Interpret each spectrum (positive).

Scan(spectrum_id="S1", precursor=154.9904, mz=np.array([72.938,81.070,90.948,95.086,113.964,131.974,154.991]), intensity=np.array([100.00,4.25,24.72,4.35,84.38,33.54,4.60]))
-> Reads as inorganic or metal-containing ion. Estimated probability 0.80. RT = 4.9 min

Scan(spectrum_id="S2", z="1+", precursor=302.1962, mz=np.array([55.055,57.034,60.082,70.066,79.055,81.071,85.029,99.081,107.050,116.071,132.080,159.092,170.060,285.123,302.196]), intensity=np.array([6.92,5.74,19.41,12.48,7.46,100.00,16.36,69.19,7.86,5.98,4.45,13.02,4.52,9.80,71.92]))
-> Likely formula C15H27NO5 ([M+H]+, ion C15H28NO5+). Estimated probability 0.77. RT = 4.9 min.
Annotated peaks: 55.055 = C4H7+; 57.034 = C3H5O+; 60.082 = C3H10N+; 70.066 = C4H8N+; 79.055 = C6H7+; 81.071 = C6H9+; 85.029 = C4H5O2+; 99.081 = C6H11O+; 107.050 = C7H7O+; 116.071 = C5H10NO2+; 132.080 = C9H10N+; 302.196 = C15H28NO5+ precursor

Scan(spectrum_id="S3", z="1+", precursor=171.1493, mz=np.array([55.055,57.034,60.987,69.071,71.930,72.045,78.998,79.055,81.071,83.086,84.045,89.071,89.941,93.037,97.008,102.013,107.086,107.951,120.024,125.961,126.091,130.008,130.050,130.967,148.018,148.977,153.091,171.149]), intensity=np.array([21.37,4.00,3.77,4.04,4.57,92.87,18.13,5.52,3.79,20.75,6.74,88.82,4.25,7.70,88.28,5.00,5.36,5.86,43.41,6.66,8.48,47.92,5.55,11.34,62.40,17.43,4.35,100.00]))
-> Likely formula C9H18N2O ([M+H]+, ion C9H19N2O+). RT = 4.9 min

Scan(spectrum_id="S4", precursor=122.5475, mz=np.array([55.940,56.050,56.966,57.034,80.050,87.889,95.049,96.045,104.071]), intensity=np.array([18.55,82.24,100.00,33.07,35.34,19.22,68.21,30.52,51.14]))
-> Unknown. RT = 4.7 min

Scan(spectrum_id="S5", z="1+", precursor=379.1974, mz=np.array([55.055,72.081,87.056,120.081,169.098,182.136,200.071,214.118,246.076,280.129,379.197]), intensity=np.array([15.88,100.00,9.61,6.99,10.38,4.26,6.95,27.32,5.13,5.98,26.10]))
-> Likely Val-Asn-Phe, CC(C)C(N)C(=O)NC(CC(N)=O)C(=O)NC(Cc1ccccc1)C(=O)O or a close isomer (C18H26N4O5, [M+H]+). Class: Polypeptides. Estimated probability 0.77. RT = 4.8 min.
Annotated peaks: 55.055 = C4H7+; 72.081 = C4H10N+; 87.056 = C3H7N2O+; 120.081 = C8H10N+; 169.098 = C8H13N2O2+; 200.071 = C12H10NO2+; 379.197 = C18H27N4O5+ precursor
Structure candidates for C18H26N4O5 [M+H]+, most likely first: 0.77 Val-Asn-Phe, CC(C)C(N)C(=O)NC(CC(N)=O)C(=O)NC(Cc1ccccc1)C(=O)O; 0.23 not listed

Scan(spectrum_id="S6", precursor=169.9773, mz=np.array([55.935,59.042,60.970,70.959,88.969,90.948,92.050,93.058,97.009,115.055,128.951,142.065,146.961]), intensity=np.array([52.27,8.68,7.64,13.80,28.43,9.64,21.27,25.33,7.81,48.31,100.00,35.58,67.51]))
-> Reads as inorganic or metal-containing ion. Estimated probability 0.80. RT = 4.7 min

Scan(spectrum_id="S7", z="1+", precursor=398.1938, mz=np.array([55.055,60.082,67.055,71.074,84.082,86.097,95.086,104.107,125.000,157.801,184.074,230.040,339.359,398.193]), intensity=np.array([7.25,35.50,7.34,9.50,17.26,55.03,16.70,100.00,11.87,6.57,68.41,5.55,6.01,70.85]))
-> A weak lead: LPC 8:1;O, C16H32NO8P, [M+H]+. Estimated probability 0.56. RT = 4.9 min.
Annotated peaks: 55.055 = C4H7+; 60.082 = C3H10N+; 67.055 = C5H7+; 84.082 = C5H10N+; 86.097 = C5H12N+; 95.086 = C7H11+; 104.107 = C5H14NO+; 125.000 = C2H6O4P+; 184.074 = C5H15NO4P+; 398.193 = C16H33NO8P+ precursor

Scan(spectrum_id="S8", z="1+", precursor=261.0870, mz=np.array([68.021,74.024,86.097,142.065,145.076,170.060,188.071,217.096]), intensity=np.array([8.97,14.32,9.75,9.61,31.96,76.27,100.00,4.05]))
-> Likely O=C(O)C1Cc2c([nH]c3ccccc23)C(C(=O)O)N1 (C13H12N2O4, [M+H]+). Estimated probability 0.72. RT = 4.9 min.
Annotated peaks: 74.024 = C2H4NO2+; 142.065 = C10H8N+; 145.076 = C9H9N2+; 170.060 = C11H8NO+ (loss of C2H5NO3); 188.071 = C11H10NO2+ (loss of C2H3NO2)
Structure candidates for C13H12N2O4 [M+H]+, most likely first: 0.72 O=C(O)C1Cc2c([nH]c3ccccc23)C(C(=O)O)N1; 0.28 not listed

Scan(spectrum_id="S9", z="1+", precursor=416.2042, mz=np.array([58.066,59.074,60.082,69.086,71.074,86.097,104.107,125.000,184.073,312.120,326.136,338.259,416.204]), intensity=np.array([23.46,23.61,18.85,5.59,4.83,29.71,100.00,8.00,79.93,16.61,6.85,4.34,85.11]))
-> A weak lead: LPC 8:0;O2, C16H34NO9P, [M+H]+. Estimated probability 0.62. RT = 5.0 min.
Annotated peaks: 58.066 = C3H8N+; 60.082 = C3H10N+; 86.097 = C5H12N+; 104.107 = C5H14NO+; 125.000 = C2H6O4P+; 184.073 = C5H15NO4P+; 416.204 = C16H35NO9P+ precursor

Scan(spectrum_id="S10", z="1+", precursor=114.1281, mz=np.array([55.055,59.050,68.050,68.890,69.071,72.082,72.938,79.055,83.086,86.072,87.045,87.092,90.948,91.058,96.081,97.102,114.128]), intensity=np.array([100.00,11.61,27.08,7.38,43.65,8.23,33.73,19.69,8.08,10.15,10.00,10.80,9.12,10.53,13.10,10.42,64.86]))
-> Tentative composition C7H16N+. Estimated probability 0.59. RT = 4.9 min.
Annotated peaks: 55.055 = C4H7+ (loss of C3H9N); 69.071 = C5H9+ (loss of C2H7N); 72.082 = C4H10N+ (loss of C3H6); 83.086 = C6H11+ (loss of CH5N); 97.102 = C7H13+ (loss of NH3); 114.128 = C7H16N+ precursor

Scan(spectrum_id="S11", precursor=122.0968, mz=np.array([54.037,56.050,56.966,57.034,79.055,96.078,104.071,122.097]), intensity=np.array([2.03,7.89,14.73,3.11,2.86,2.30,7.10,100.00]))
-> Composition C8H12N+; not identified further. This scan alone may not settle the call. RT = 5.0 min

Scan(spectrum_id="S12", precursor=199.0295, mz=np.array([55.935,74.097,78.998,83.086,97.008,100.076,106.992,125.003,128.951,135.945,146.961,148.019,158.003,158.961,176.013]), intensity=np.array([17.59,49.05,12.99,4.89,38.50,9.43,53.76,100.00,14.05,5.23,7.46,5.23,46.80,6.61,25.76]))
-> No annotation. RT = 4.7 min

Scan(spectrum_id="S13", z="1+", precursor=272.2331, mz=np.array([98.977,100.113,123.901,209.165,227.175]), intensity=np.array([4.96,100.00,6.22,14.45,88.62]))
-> Neutral losses: C2H7N to 227.175. Small ions: 100.113 C6H14N+. Ranked ion formulas (unconfirmed): C14H30N3O2+ (score 0.46, explains 69%). RT = 4.8 min

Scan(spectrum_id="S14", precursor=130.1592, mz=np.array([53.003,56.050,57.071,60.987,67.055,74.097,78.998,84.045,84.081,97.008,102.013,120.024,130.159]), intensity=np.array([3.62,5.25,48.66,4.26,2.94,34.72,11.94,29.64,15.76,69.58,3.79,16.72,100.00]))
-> Tentative composition C8H20N+. RT = 4.7 min

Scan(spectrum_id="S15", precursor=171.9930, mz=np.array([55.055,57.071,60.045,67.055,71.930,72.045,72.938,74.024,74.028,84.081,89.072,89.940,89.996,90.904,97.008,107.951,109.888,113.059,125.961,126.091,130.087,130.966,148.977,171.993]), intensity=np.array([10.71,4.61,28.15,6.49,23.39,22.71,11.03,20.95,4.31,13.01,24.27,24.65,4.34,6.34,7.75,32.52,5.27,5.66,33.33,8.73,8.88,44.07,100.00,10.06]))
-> Probably not a sample metabolite as such: iron adduct ion, FeC4H8N2O2+. Estimated probability 0.90. RT = 4.7 min

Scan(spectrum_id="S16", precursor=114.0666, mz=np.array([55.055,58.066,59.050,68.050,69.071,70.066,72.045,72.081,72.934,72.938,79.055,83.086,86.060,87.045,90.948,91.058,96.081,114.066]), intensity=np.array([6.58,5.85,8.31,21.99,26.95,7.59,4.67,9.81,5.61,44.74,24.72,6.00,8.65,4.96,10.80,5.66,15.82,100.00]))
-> Composition C4H8N3O+; not identified further. This scan alone may not settle the call. RT = 4.8 min

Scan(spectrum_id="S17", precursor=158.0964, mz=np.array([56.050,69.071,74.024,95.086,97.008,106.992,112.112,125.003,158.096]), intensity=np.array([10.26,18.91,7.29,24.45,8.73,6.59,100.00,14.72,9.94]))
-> Tentative composition C11H12N+. Possibly formed in the source. Some main peaks are unassigned, so the spectrum may be mixed. RT = 4.7 min

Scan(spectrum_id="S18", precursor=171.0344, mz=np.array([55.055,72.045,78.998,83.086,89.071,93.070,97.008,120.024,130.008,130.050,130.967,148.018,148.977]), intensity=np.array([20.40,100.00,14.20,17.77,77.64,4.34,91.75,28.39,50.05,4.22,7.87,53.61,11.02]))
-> Small ions: 55.055 C4H7+. RT = 4.7 min

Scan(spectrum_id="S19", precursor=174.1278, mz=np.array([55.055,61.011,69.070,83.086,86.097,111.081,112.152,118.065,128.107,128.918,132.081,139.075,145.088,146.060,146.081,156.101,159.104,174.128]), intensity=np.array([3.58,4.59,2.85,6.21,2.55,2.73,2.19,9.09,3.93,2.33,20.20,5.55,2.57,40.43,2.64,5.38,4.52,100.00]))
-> Composition C12H16N+; not identified further. This scan alone may not settle the call. RT = 4.8 min

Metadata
Source: Mus musculus
Instrument: Q Exactive
Preparation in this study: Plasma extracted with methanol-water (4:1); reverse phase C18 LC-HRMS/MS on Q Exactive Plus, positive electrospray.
This injection: treatment: control diet; material: blood plasma; extract: methanol-water (4:1); health: healthy; strain: C57Bl/6j; method: C18 positive, Q Exactive Plus
Project: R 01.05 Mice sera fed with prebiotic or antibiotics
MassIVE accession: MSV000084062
